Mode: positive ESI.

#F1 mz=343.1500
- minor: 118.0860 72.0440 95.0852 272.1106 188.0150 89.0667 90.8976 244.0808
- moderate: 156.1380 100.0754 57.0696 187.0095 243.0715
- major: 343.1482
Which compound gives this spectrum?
Ranked ion formulas (unconfirmed): C15H23N2O7+ (58% of fragment height). Assuming C15H23N2O7+: fragment formulas: 244.0808 C10H14NO6+, 156.1380 C9H18NO+, 118.0860 C5H12NO2+, 100.0754 C5H10NO+, 95.0852 C7H11+, 72.0440 C3H6NO+, 57.0696 C4H9+. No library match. Retention time: 19.3 min.

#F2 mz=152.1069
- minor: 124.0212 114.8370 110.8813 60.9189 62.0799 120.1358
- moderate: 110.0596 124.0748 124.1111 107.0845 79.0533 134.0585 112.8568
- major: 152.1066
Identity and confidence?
C9H14NO+; most likely C9H13NO as [M+H]+. No structure assigned. Retention time: 6.0 min.
Fragment ions: 79.0533: C6H7+; 107.0845: C8H11+; 110.0596: C6H8NO+; 124.0748: C7H10NO+; 124.1111: C8H14N+; 152.1066: precursor

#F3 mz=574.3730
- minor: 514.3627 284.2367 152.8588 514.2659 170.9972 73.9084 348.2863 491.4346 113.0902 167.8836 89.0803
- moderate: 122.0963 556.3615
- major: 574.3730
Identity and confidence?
Neutral losses: H2O to 556.3615. Ranked ion formulas (unconfirmed): C33H52NO7+ (47% of fragment height). The first would be C33H51NO7 as [M+H]+. Assuming C33H52NO7+: main product ions: 556.3615 C33H50NO6+, 284.2367 C20H30N+, 122.0963 C8H12N+. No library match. Retention time: 10.0 min.

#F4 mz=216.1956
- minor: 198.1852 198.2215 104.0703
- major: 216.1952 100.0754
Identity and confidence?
C12H26NO2+; most likely C12H25NO2 as [M+H]+. No structure assigned. Retention time: 7.6 min.
Fragment ions: 100.0754: C5H10NO+; 104.0703: C4H10NO2+; 198.1852: C12H24NO+; 216.1952: precursor

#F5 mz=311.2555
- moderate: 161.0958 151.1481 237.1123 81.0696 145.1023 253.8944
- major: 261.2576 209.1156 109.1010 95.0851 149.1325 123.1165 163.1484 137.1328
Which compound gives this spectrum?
By mass alone: 109.1010 C8H13+, 95.0851 C7H11+, 81.0696 C6H9+. No formula scored well. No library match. Retention time: 20.5 min.

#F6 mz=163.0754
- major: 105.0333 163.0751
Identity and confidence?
C10H11O2+; most likely C10H10O2 as [M+H]+. No structure assigned. This scan alone may not settle the call. Retention time: 19.0 min.
Possible structures for C10H10O2 [M+H]+ (probability): Allyl benzoate, C=CCOC(=O)c1ccccc1 31%; 1-(7-methoxycyclohepta-1,3,4,6-tetraen-1-yl)ethanone, COC1=CC=C=CC=C1C(C)=O 12%; 3-methyl-2,4-benzodioxepine, CC1OC=c2ccccc2=CO1 12%; other 45%
Fragment ions: 105.0333: C7H5O+; 163.0751: precursor

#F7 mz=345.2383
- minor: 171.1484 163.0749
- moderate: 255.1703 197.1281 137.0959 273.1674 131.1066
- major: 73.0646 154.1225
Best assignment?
Ranked ion formulas (unconfirmed): C17H33N2O5+ (67% of fragment height). The first would be C17H32N2O5 as [M+H]+. Assuming C17H33N2O5+: main product ions: 255.1703 C13H23N2O3+, 197.1281 C10H17N2O2+, 171.1484 C9H19N2O+, 163.0749 C10H11O2+, 154.1225 C9H16NO+, 137.0959 C9H13O+, 131.1066 C7H15O2+, 73.0646 C4H9O+. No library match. Retention time: 9.0 min.

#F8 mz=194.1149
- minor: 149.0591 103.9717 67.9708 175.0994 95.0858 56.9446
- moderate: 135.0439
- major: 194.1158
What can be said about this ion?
The ion is C9H17NNaO2+. This ion alone may not settle the call. Retention time: 5.7 min.

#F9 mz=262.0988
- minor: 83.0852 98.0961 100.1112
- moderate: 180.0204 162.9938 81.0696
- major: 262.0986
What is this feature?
Ranked ion formulas (unconfirmed): C15H17ClNO+ (75% of fragment height). Assuming C15H17ClNO+: main product ions: 180.0204 C9H7ClNO+, 162.9938 C9H4ClO+, 98.0961 C6H12N+, 83.0852 C6H11+, 81.0696 C6H9+. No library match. Retention time: 6.0 min.

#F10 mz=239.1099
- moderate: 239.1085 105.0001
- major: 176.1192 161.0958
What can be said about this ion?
Ranked ion formulas (unconfirmed): C13H19O2S+ (71% of fragment height). Assuming C13H19O2S+: fragment formulas: 161.0958 C11H13O+, 105.0001 C3H5O2S+. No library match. Retention time: 12.1 min.

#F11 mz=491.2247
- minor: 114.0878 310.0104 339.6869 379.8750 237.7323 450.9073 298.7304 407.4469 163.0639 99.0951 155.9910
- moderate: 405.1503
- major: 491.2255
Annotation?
Ion formula probably C24H36NaO9+. Retention time: 14.3 min.

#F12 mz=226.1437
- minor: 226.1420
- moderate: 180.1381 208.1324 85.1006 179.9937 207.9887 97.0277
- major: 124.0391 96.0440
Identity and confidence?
C12H20NO3+; most likely C12H19NO3 as [M+H]+. No structure assigned. Retention time: 11.1 min.
Fragment ions: 85.1006: C6H13+; 96.0440: C5H6NO+; 97.0277: C5H5O2+; 124.0391: C6H6NO2+; 180.1381: C11H18NO+; 208.1324: C12H18NO2+; 226.1420: precursor

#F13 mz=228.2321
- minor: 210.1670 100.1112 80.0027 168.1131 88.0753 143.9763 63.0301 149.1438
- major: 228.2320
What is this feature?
Ion formula probably C14H30NO+. This spectrum alone may not be enough to confirm it. Retention time: 10.6 min.

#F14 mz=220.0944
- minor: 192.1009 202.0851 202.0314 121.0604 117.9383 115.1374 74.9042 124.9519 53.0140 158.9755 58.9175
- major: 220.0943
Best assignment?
The ion is C10H15NNaO3+. This ion alone may not settle the call. Retention time: 6.7 min.

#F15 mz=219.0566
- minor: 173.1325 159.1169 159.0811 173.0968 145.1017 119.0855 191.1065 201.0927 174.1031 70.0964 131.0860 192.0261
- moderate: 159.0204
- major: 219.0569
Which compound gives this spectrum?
The ion is C12H12O2P+. Retention time: 13.5 min.

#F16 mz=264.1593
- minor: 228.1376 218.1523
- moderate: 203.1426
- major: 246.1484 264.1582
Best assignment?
C15H22NO3+; most likely C15H21NO3 as [M+H]+. No structure assigned. Retention time: 10.0 min.
Fragment ions: 203.1426: C14H19O+; 228.1376: C15H18NO+; 246.1484: C15H20NO2+; 264.1582: precursor

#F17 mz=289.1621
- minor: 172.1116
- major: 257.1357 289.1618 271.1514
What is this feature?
Ion formula probably C12H26NaO6+. Retention time: 6.0 min.
Fragment ions: 257.1357: C11H22NaO5+; 271.1514: C12H24NaO5+; 289.1618: precursor

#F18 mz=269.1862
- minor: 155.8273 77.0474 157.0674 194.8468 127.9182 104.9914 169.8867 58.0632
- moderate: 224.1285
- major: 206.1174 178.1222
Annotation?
Neutral losses: C2H7N to 224.1285, C3H9NO2 to 178.1222. Ranked ion formulas (unconfirmed): C14H25N2O3+ (49% of fragment height). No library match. Retention time: 9.5 min.

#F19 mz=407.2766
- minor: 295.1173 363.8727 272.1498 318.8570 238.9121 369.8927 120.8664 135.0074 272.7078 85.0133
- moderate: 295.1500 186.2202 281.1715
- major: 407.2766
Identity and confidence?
The ion is C22H40NaO5+. This ion alone may not settle the call. Retention time: 20.5 min.

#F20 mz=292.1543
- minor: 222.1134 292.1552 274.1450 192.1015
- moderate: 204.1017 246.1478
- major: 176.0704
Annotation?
C16H22NO4+; most likely C16H21NO4 as [M+H]+. No structure assigned. Retention time: 11.9 min.
Fragment ions: 176.0704: C10H10NO2+; 192.1015: C11H14NO2+; 204.1017: C12H14NO2+; 246.1478: C15H20NO2+; 292.1552: precursor

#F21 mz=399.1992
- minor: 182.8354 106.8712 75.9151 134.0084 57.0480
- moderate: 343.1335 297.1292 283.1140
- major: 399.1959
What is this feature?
Ion formula probably C18H32NaO8+. Retention time: 15.5 min.

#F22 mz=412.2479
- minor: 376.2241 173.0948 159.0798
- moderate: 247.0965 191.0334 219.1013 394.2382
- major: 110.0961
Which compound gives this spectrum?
C25H34NO4+; most likely C25H33NO4 as [M+H]+. No structure assigned. Retention time: 17.8 min.
Fragment ions: 110.0961: C7H12N+; 159.0798: C11H11O+; 191.0334: C10H7O4+; 219.1013: C13H15O3+; 247.0965: C14H15O4+; 394.2382: C25H32NO3+

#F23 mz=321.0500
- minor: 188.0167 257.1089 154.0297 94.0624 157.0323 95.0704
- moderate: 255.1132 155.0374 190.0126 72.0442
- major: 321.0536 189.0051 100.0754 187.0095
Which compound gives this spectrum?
By mass alone: 100.0754 C5H10NO+, 72.0442 C3H6NO+. Ranked ion formulas (unconfirmed): C9H13N4O7S+ (64% of fragment height); C15H11F2N2O2S+ (72% of fragment height). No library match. Retention time: 15.1 min.

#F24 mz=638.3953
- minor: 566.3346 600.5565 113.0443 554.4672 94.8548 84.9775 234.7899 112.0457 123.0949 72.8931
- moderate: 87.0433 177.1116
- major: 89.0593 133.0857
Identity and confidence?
Tentatively OCCOCCOCCOCCOCCOCCOCCOCCOCCOCCOCCOCOCCOCCO (C27H56O15, [M+NH4]+). Retention time: 6.8 min.
Possible structures for C27H56O15 [M+NH4]+ (probability): OCCOCCOCCOCCOCCOCCOCCOCCOCCOCCOCCOCOCCOCCO 56%; COC(O)COCCOCCOCCOCCOCCOCCOCCOCCOCCOCCOCCOCCO 9%; other 35%
Fragment ions: 87.0433: C4H7O2+; 89.0593: C4H9O2+; 133.0857: C6H13O3+; 177.1116: C8H17O4+

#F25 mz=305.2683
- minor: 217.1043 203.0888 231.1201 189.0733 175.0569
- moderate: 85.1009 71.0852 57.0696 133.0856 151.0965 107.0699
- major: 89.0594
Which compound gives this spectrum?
[M+H]+ of C17H36O4; a weak lead is 2-[2-(2-undecoxyethoxy)ethoxy]ethanol, CCCCCCCCCCCOCCOCCOCCO or something close to it. Likely class: Organooxygen compounds. Retention time: 19.2 min.
Possible structures for C17H36O4 [M+H]+ (probability): 2-[2-(2-undecoxyethoxy)ethoxy]ethanol, CCCCCCCCCCCOCCOCCOCCO 69%; 2-[2-[2-(2-methyldecoxy)ethoxy]ethoxy]ethanol, CCCCCCCCC(C)COCCOCCOCCO 4%; other 27%
Fragment ions: 57.0696: C4H9+; 71.0852: C5H11+; 85.1009: C6H13+; 107.0699: C4H11O3+; 151.0965: C6H15O4+

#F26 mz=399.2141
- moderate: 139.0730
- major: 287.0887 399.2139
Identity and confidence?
Ion formula probably C22H32NaO5+. This ion alone may not settle the call. Retention time: 20.6 min.
Fragment ions: 139.0730: C6H12NaO2+; 287.0887: C14H16NaO5+; 399.2139: precursor

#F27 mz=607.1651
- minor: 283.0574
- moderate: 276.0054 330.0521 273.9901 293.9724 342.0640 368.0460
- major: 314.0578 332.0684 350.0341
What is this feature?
Ion formula probably C27H33Cl2N6O4S+. Retention time: 10.7 min.
Possible structures for C27H32Cl2N6O4S [M+H]+ (probability): Cc1sc2c(c1C)C(c1ccc(Cl)cc1)=NC(CC(=O)NCCOCCOCCNC(=O)CCl)c1nnc(C)n1-2 34%; other 66%
Fragment ions: 293.9724: C11H5ClN3O3S+; 314.0578: C17H13ClNO3+; 350.0341: C17H14Cl2NO3+

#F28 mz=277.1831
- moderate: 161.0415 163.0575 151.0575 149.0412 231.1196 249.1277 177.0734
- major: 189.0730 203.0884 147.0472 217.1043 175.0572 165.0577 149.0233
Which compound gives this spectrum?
No formula scored well. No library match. Retention time: 17.9 min.

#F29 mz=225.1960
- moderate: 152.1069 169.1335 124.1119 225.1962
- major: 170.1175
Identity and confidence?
Neutral losses: C4H8 to 169.1335. By mass alone: 169.1335 C9H17N2O+, 152.1069 C9H14NO+, 124.1119 C8H14N+. No formula scored well. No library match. Retention time: 12.3 min.

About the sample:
Source given for the study: environmental samples
Acquired on: Q Exactive
Study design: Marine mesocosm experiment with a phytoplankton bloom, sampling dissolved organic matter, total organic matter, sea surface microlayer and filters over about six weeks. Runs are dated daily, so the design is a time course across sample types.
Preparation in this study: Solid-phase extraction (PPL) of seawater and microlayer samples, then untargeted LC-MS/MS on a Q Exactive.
Setting: seaspray mesocosm
Extract: solid-phase extraction (PPL)
Material: filter
Dataset: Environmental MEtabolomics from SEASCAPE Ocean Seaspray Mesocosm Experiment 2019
